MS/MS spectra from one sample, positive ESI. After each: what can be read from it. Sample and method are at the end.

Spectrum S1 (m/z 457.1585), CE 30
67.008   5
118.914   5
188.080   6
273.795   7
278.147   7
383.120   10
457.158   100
Ion formula probably C21H26N2NaO8+. Another ion of the same compound would help confirm this. It comes off at 4.8 min.

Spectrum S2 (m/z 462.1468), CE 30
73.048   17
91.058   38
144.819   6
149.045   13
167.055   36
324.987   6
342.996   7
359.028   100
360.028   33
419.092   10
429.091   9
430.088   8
Reads as siloxane background ion. It comes off at 5.0 min.

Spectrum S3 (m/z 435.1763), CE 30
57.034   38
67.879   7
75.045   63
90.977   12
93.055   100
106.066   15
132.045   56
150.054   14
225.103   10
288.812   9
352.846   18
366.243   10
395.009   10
Ion formula probably C21H27N2O8+. It comes off at 4.8 min.
Ranked candidates for C21H26N2O8 [M+H]+: O=C(Nc1ccc(Cc2ccc(NC(=O)OCC(O)CO)cc2)cc1)OCC(O)CO (in silico), p=0.18; something else, p=0.82
Peak formulas, by exact mass: 225.103 C14H13N2O+; 132.045 C8H6NO+; 106.066 C7H8N+; 93.055 C3H9O3+; 75.045 C3H7O2+; 57.034 C3H5O+

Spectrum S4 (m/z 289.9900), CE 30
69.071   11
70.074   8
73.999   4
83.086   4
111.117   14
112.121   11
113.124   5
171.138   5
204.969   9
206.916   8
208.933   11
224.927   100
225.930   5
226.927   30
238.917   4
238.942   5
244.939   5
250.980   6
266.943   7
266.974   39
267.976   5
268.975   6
Reads as inorganic or metal-containing ion. It comes off at 4.9 min.

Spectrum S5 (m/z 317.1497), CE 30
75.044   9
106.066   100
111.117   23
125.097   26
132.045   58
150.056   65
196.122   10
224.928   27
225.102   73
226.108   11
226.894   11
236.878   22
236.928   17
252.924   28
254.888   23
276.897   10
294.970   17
Formula candidates: C17H21N2O4+ (57% of fragment height). If right, neutral C17H20N2O4, [M+H]+. Assuming C17H21N2O4+: peaks explained: 225.102 C14H13N2O+, 150.056 C8H8NO2+, 132.045 C8H6NO+, 125.097 C8H13O+, 111.117 C8H15+, 106.066 C7H8N+, 75.044 C3H7O2+. It comes off at 4.5 min.

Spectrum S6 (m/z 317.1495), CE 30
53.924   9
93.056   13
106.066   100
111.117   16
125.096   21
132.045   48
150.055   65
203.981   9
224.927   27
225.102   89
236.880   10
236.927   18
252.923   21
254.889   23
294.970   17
No annotation. It comes off at 5.1 min.

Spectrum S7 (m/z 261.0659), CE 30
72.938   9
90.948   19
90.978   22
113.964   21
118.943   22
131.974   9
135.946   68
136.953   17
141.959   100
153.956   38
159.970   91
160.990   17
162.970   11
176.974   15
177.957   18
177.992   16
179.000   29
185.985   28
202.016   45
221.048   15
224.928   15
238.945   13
Reads as iron adduct ion (FeC9H19NO4+). It comes off at 5.1 min.

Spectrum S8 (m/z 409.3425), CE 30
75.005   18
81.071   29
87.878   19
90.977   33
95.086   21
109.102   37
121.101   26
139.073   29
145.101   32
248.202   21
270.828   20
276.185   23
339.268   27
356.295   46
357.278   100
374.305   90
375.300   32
Ion formula probably C24H45N2O3+. It comes off at 5.0 min.
Ranked candidates for C24H41NO3 [M+NH4]+: CC(CCC(N)=O)C1CCC2C3C(O)CC4CC(O)CCC4(C)C3CCC12C, p=0.13; something else, p=0.87
Peak formulas, by exact mass: 374.305 C24H40NO2+; 356.295 C24H38NO+; 248.202 C16H26NO+; 145.101 C11H13+; 121.101 C9H13+; 109.102 C8H13+; 95.086 C7H11+; 81.071 C6H9+

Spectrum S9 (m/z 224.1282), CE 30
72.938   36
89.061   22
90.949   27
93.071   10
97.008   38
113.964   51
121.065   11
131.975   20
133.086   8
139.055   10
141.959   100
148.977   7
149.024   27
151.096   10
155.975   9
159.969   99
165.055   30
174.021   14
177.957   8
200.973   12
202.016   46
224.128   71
Ion formula probably C12H18NO3+. This spectrum alone may not be enough to confirm it. Some main peaks are unassigned, so the spectrum may be mixed. It comes off at 5.1 min.

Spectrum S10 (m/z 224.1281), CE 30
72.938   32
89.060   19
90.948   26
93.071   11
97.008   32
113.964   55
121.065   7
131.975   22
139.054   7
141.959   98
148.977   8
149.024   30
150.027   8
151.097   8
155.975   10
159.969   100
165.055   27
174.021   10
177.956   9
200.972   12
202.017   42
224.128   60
Ion formula probably C12H18NO3+. This spectrum alone may not be enough to confirm it. Some main peaks are unassigned, so the spectrum may be mixed. It comes off at 4.5 min.

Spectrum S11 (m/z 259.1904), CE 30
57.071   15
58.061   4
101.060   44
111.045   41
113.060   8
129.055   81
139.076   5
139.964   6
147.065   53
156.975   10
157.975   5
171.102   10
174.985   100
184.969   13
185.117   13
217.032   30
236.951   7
Tentatively dibutyladipate, CCCCOC(=O)CCCCC(=O)OCCCC (C14H26O4, [M+H]+). It comes off at 4.8 min.
Ranked candidates for C14H26O4 [M+H]+: dibutyladipate, CCCCOC(=O)CCCCC(=O)OCCCC, p=0.54; Diisobutyl adipate, CC(C)COC(=O)CCCCC(=O)OCC(C)C, p=0.19; something else, p=0.27
Peak formulas, by exact mass: 185.117 C10H17O3+; 171.102 C9H15O3+; 147.065 C6H11O4+; 139.076 C8H11O2+; 129.055 C6H9O3+; 113.060 C6H9O2+; 111.045 C6H7O2+; 101.060 C5H9O2+; 57.071 C4H9+

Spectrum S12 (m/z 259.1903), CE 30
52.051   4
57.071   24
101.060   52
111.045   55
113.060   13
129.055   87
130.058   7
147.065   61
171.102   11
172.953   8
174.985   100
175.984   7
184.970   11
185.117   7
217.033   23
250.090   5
Tentatively dibutyladipate, CCCCOC(=O)CCCCC(=O)OCCCC (C14H26O4, [M+H]+). It comes off at 4.5 min.
Ranked candidates for C14H26O4 [M+H]+: dibutyladipate, CCCCOC(=O)CCCCC(=O)OCCCC, p=0.54; Diisobutyl adipate, CC(C)COC(=O)CCCCC(=O)OCC(C)C, p=0.19; something else, p=0.27
Peak formulas, by exact mass: 185.117 C10H17O3+; 171.102 C9H15O3+; 147.065 C6H11O4+; 129.055 C6H9O3+; 113.060 C6H9O2+; 111.045 C6H7O2+; 101.060 C5H9O2+; 57.071 C4H9+

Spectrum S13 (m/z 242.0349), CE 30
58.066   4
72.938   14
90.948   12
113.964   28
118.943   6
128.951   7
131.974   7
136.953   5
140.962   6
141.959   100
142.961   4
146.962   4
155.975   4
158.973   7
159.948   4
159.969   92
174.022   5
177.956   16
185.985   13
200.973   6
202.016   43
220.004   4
Reads as inorganic or metal-containing ion. It comes off at 4.7 min.

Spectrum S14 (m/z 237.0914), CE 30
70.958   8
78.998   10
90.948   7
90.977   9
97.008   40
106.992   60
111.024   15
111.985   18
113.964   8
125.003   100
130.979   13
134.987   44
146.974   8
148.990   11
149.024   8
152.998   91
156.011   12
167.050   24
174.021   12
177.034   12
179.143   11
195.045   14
No annotation. The spectrum may be mixed. It comes off at 5.0 min.

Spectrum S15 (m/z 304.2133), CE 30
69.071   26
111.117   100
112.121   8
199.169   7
Not annotated. The spectrum may be mixed. It comes off at 4.8 min.

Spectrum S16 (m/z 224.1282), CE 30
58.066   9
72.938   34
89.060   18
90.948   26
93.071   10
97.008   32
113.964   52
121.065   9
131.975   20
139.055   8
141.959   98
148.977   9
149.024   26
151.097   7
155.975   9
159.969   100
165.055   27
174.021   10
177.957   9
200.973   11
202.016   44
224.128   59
Ion formula probably C12H18NO3+. This spectrum alone may not be enough to confirm it. Some main peaks are unassigned, so the spectrum may be mixed. It comes off at 4.8 min.

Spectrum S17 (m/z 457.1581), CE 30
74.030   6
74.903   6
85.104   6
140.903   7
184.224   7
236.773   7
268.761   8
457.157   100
The ion is C21H26N2NaO8+. Another ion of the same compound would help confirm this. It comes off at 4.5 min.

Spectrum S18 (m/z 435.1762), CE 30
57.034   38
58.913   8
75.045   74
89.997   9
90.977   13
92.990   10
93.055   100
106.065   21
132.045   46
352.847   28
Ion formula probably C21H27N2O8+. It comes off at 5.0 min.
Ranked candidates for C21H26N2O8 [M+H]+: O=C(Nc1ccc(Cc2ccc(NC(=O)OCC(O)CO)cc2)cc1)OCC(O)CO (in silico), p=0.18; something else, p=0.82
Peak formulas, by exact mass: 132.045 C8H6NO+; 106.065 C7H8N+; 93.055 C3H9O3+; 75.045 C3H7O2+; 57.034 C3H5O+

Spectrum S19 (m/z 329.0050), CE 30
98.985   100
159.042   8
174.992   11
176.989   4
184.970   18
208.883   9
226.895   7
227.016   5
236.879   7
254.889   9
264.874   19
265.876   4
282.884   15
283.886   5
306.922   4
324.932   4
Reads as inorganic or metal-containing ion. It comes off at 5.1 min.

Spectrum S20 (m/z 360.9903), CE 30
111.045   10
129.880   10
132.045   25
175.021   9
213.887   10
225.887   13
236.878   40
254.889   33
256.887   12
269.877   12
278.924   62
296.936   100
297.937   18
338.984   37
Reads as inorganic or metal-containing ion. It comes off at 4.4 min.

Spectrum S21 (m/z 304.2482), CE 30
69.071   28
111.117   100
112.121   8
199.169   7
[M+NH4]+ of C16H30O4, probably 2,2,4-Trimethyl-1,3-pentadienol diisobutyrate, CC(C)C(=O)OCC(C)(C)C(OC(=O)C(C)C)C(C)C. It comes off at 4.9 min.
Ranked candidates for C16H30O4 [M+NH4]+: 2,2,4-Trimethyl-1,3-pentadienol diisobutyrate, CC(C)C(=O)OCC(C)(C)C(OC(=O)C(C)C)C(C)C, p=0.87; (3-butanoyloxy-2,2,4-trimethylpentyl) butanoate, CCCC(=O)OCC(C)(C)C(OC(=O)CCC)C(C)C, p=0.04; something else, p=0.09
Peak formulas, by exact mass: 199.169 C12H23O2+; 111.117 C8H15+; 69.071 C5H9+

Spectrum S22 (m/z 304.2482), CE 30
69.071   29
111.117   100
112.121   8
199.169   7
[M+NH4]+ of C16H30O4, probably 2,2,4-Trimethyl-1,3-pentadienol diisobutyrate, CC(C)C(=O)OCC(C)(C)C(OC(=O)C(C)C)C(C)C. It comes off at 4.6 min.
Ranked candidates for C16H30O4 [M+NH4]+: 2,2,4-Trimethyl-1,3-pentadienol diisobutyrate, CC(C)C(=O)OCC(C)(C)C(OC(=O)C(C)C)C(C)C, p=0.87; (3-butanoyloxy-2,2,4-trimethylpentyl) butanoate, CCCC(=O)OCC(C)(C)C(OC(=O)CCC)C(C)C, p=0.04; something else, p=0.09
Peak formulas, by exact mass: 199.169 C12H23O2+; 111.117 C8H15+; 69.071 C5H9+

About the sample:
Source given for the study: Reticulitermes speratus
Mass spectrometer: Q Exactive
This injection: organism: Reticulitermes speratus; isolate: PKMC_MT548; sex: male
